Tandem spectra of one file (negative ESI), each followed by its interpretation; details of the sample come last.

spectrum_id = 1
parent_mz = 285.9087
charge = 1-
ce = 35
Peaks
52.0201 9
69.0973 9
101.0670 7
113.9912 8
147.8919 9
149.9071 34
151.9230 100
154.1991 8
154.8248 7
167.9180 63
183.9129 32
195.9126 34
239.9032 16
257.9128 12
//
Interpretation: Reads as inorganic or metal-containing ion. Retention time: 224 s.

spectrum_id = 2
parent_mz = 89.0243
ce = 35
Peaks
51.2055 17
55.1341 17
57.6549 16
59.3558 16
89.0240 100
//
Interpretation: Ion formula probably C3H5O3-. Possibly formed in the source. Retention time: 218 s.

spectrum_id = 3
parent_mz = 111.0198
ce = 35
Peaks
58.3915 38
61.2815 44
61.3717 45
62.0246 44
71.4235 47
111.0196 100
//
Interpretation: Ion formula probably C4H3N2O2-. Possibly formed in the source. Much of the strong signal is not assigned to this ion. Retention time: 217 s.

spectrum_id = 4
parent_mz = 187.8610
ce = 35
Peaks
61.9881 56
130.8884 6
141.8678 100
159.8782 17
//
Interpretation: Reads as inorganic or metal-containing ion. This scan alone may not settle the call. Retention time: 223 s.

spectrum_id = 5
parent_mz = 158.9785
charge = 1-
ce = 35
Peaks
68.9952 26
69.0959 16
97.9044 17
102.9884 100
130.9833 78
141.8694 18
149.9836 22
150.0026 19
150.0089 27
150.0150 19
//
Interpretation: Reads as magnesium adduct ion (MgC3H3O6-). This scan alone may not settle the call. Retention time: 215 s.

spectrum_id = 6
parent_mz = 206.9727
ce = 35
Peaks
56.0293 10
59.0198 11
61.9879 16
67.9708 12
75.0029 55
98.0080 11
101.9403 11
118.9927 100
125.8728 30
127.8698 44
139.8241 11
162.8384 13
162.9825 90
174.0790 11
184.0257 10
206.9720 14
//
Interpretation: Reads as inorganic or metal-containing ion. Retention time: 225 s.

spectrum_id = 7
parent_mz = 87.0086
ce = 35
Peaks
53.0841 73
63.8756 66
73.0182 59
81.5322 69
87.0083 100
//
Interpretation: Composition C3H3O3-; not identified further. Possibly formed in the source. Much of the strong signal is not assigned to this ion. Retention time: 220 s.

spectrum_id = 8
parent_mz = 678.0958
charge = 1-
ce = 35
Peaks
78.9587 66 O3P-
80.9507 6
85.0473 7
87.0771 7
89.1095 7
96.9690 16 H2O4P-
98.8979 6
111.0196 11 C4H3N2O2-
158.9251 82
174.9792 9 C5H4O5P-
176.9349 9
217.9465 7
246.0532 7 C9H13NO5P-
246.9028 8
272.9569 49
275.0966 8 C12H21O3P2-
282.0388 21 C8H13NO8P-
305.0165 8
319.1051 7 C12H20N2O6P-
323.0288 10
354.0586 17 C11H17NO10P-
384.9846 53
402.9951 42
478.2159 7
633.5858 7
678.0949 100 C20H30N3O19P2- precursor
//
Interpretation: Composition C20H30N3O19P2-; not identified further. Retention time: 218 s.

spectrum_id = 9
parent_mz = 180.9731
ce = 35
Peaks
80.9691 14
92.9197 40
92.9933 41
112.9853 100 C2F3O2- loss of CHNaO2
136.9831 39 C2HF3NaO2- loss of CO2
//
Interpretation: [M-H+HCOONa]- of C2HF3O2; best candidate, uncertain: Trifluoroacetic acid, O=C(O)C(F)(F)F. Another ion of the same compound would help confirm this. Retention time: 226 s.

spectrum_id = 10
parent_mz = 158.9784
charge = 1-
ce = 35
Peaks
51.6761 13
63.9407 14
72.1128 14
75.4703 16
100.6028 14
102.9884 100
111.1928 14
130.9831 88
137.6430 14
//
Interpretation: Reads as magnesium adduct ion (MgC3H3O6-). This scan alone may not settle the call. Retention time: 220 s.

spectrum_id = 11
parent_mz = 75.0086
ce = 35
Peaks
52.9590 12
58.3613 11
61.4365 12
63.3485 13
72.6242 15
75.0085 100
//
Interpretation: Composition C2H3O3-; not identified further. This scan alone may not settle the call. Retention time: 221 s.

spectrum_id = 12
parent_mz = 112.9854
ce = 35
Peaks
68.9955 100 CF3- loss of CO2
84.0591 2
112.9852 3 C2F3O2- precursor
//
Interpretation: [M-H]- of C2HF3O2; best candidate, uncertain: Trifluoroacetic acid, O=C(O)C(F)(F)F. Retention time: 221 s.
Possible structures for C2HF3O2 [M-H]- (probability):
  Trifluoroacetic acid, O=C(O)C(F)(F)F: 0.54
  something else: 0.46

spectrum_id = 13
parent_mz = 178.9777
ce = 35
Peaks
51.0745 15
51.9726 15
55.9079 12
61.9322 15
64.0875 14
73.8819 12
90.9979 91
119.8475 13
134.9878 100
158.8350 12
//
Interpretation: Reads as inorganic or metal-containing ion. Retention time: 223 s.

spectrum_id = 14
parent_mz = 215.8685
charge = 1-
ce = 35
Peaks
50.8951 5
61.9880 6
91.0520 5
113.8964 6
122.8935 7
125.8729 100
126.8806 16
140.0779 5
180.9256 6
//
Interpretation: Reads as inorganic or metal-containing ion. Retention time: 222 s.

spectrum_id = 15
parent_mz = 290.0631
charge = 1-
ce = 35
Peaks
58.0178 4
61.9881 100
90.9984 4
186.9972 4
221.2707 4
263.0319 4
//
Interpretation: Formula candidates: C9H12N3O8- 0.59. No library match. Retention time: 219 s.

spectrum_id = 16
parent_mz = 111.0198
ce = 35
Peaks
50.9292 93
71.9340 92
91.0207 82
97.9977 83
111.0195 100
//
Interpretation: Ion formula probably C4H3N2O2-. Possibly formed in the source. Much of the strong signal is not assigned to this ion. Retention time: 222 s.

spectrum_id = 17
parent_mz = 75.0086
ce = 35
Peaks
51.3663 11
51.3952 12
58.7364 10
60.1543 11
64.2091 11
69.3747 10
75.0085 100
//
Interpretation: Composition C2H3O3-; not identified further. This scan alone may not settle the call. Retention time: 216 s.

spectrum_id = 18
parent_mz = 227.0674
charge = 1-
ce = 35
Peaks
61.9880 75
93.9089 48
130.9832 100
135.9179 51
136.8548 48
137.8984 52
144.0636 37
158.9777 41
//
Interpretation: Composition C9H11N2O5-; not identified further. Another ion of the same compound would help confirm this. Much of the strong signal is not assigned to this ion. Retention time: 218 s.

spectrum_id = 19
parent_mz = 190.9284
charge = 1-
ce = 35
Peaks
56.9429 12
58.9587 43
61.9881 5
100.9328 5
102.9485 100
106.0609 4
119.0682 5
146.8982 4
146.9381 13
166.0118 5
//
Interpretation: Reads as inorganic or metal-containing ion. Retention time: 222 s.

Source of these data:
Source: Vibrio cholerae
Acquired on: Thermo Fusion Orbitrap
Method: rp neg
Strain: N16961 background
Material: bacterial cells
This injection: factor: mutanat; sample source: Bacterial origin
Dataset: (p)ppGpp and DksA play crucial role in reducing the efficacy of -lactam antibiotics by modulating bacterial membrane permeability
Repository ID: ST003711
